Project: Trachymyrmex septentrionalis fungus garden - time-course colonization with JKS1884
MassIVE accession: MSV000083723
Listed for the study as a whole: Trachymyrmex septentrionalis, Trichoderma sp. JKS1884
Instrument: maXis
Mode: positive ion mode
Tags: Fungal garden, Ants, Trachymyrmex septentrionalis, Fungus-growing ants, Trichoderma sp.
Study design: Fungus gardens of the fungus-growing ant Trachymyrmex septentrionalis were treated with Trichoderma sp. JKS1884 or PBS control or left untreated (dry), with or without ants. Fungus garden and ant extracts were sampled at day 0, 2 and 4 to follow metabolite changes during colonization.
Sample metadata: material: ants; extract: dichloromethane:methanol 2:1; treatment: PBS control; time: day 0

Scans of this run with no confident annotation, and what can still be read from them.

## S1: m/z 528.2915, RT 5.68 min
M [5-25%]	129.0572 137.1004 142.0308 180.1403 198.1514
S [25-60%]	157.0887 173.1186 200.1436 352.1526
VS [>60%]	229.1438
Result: Fragments with one fitting formula: 173.1186 C9H17O3+. Formula: undetermined. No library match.

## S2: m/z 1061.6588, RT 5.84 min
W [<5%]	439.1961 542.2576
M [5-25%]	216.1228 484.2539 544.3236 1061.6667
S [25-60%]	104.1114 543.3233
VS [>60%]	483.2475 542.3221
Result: Tentative composition C52H100N2NaO14P2+. Much of the strong signal is not assigned to this ion.

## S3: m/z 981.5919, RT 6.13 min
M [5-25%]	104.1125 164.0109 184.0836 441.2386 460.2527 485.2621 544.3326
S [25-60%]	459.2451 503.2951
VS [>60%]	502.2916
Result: Tentatively the lipid LPE 18:1 (C23H46NO7P, [2M+Na]+). This ion alone may not settle the call.
Fragment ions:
- 184.0836 C5H14NO6+

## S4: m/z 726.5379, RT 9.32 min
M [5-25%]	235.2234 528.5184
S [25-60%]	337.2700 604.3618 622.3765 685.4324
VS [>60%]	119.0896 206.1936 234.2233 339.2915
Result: Formula: undetermined. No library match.

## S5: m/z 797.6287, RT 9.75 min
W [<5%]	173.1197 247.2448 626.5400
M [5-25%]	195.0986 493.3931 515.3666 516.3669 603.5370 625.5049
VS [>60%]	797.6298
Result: Composition C48H86NaO7+; not identified further. This scan alone may not settle the call.

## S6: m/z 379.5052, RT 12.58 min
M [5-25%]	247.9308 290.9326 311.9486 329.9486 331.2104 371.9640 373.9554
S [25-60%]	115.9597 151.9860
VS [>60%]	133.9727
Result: Reads as inorganic or metal-containing ion. This scan alone may not settle the call.
